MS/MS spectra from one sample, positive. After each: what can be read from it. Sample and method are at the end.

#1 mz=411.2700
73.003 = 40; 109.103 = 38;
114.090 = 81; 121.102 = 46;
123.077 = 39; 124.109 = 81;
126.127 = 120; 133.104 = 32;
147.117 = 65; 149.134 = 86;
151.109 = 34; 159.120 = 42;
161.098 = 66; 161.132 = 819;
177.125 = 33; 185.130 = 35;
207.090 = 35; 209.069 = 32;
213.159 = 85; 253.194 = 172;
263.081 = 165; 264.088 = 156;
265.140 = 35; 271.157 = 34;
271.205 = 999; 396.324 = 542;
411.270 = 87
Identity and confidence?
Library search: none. Formula: undetermined. Small ions: 161.132 C12H17+, 147.117 C11H15+, 126.127 C8H16N+. RT = 307 s

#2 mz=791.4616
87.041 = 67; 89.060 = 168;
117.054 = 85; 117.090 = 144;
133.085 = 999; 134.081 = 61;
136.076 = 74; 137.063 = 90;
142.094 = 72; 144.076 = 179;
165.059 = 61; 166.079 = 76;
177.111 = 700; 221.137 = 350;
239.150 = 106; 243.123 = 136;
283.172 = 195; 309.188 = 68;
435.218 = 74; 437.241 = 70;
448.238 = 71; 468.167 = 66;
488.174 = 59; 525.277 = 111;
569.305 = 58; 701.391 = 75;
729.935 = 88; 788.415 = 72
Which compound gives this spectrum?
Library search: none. Formula: undetermined. Small ions: 144.076 C5H10N3O2+, 136.076 C8H10NO+, 134.081 C5H12NO3+, 133.085 C6H13O3+, 117.054 C5H9O3+, 89.060 C4H9O2+. RT = 220 s

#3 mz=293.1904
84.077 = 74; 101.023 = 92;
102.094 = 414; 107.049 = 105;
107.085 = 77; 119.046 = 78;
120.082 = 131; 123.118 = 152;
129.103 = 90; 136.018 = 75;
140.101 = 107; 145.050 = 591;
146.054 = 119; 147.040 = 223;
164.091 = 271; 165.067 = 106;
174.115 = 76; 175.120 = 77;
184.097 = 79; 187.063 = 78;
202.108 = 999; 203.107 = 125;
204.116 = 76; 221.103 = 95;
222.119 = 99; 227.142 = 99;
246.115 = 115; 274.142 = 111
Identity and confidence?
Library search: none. Formula: undetermined. Small ions: 107.085 C8H11+, 107.049 C7H7O+. RT = 41 s

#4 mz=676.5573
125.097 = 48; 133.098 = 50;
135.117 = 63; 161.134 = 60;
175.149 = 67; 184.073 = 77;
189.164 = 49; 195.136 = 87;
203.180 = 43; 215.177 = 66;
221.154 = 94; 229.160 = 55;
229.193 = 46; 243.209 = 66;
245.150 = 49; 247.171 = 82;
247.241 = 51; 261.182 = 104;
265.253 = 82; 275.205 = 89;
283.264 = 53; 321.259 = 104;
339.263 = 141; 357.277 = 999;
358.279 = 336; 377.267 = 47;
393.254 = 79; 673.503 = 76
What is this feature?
Likely formula C42H74O6 ([M+H]+, ion C42H75O6+). The selected precursor is its M+1 isotope peak. Confidence 0.78. RT = 900 s

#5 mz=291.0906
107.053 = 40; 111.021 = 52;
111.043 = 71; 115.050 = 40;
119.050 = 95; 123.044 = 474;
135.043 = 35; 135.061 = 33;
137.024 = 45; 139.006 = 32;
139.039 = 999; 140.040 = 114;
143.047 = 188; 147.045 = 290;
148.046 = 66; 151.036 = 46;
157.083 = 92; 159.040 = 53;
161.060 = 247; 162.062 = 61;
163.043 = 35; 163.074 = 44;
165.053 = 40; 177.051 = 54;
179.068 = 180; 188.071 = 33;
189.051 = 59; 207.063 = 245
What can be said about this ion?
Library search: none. Formula: undetermined. Small ions: 139.039 C7H7O3+, 123.044 C7H7O2+. RT = 59 s

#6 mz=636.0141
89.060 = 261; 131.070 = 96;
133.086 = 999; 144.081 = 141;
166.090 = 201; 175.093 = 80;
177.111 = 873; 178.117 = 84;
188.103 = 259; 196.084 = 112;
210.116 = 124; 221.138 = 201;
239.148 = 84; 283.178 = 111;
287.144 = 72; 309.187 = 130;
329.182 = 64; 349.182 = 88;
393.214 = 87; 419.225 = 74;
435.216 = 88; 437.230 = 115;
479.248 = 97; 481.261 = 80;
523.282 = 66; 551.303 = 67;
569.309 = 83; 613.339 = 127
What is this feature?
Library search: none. Formula: undetermined. Small ions: 144.081 C10H10N+, 133.086 C6H13O3+, 131.070 C6H11O3+. RT = 233 s

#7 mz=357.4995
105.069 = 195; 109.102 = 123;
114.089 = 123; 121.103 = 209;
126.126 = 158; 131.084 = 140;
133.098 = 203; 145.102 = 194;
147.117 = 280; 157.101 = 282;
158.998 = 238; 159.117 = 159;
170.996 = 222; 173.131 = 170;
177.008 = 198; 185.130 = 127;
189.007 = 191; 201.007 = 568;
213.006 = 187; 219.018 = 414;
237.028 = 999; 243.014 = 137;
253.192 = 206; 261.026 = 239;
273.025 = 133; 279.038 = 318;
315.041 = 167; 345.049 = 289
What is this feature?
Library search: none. Formula: undetermined. Small ions: 157.101 C12H13+, 147.117 C11H15+, 105.069 C8H9+. RT = 183 s

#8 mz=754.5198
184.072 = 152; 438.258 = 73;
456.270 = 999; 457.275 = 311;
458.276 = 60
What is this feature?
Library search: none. Ranked ion formulas (unconfirmed): C43H73NNaO8+ (94% of fragment height). RT = 568 s

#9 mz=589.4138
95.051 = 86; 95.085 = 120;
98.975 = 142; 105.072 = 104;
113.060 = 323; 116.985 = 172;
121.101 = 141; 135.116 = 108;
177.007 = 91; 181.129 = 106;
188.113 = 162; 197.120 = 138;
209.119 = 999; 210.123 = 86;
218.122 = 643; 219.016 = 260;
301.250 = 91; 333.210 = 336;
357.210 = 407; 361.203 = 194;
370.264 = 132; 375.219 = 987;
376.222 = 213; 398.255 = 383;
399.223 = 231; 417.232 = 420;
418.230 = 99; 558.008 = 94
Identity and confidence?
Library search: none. Formula: undetermined. Small ions: 135.116 C10H15+, 121.101 C9H13+, 113.060 C6H9O2+, 95.085 C7H11+. RT = 640 s

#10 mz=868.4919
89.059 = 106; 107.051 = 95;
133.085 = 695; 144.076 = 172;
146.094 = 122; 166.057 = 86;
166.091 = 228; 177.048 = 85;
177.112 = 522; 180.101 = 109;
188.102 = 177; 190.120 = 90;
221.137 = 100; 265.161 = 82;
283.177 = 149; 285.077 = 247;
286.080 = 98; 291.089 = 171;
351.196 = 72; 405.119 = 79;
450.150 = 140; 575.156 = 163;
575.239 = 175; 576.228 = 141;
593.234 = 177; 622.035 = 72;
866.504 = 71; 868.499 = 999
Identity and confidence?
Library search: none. Formula: undetermined. Small ions: 144.076 C5H10N3O2+, 89.059 C4H9O2+. RT = 227 s

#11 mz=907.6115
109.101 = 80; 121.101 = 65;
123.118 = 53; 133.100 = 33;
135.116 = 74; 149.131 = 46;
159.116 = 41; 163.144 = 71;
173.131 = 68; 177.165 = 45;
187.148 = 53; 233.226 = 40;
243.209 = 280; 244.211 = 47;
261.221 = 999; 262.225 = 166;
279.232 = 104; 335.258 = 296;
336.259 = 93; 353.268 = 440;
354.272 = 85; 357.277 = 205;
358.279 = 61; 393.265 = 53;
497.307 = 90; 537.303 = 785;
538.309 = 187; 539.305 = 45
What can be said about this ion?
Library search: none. Formula: undetermined. Small ions: 163.144 C7H19N2O2+, 135.116 C10H15+, 121.101 C9H13+, 109.101 C8H13+. RT = 409 s

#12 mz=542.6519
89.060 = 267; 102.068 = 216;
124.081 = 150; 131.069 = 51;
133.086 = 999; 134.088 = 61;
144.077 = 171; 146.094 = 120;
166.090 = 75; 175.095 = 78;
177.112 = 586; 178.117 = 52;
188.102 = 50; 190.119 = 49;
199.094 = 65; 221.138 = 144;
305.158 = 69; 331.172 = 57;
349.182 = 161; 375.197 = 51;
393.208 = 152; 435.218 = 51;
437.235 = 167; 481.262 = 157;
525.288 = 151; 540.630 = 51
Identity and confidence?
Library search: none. Formula: undetermined. Small ions: 133.086 C6H13O3+, 89.060 C4H9O2+. RT = 221 s

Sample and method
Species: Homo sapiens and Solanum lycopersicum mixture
Acquired on: maXis
Preparation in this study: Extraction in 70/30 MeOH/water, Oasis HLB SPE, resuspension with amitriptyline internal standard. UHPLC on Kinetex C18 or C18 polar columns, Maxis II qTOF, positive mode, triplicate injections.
Serum percent: 0
Material: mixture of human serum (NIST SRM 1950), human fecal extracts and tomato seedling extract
Extract: 70/30 methanol/water, SPE Oasis HLB
Title: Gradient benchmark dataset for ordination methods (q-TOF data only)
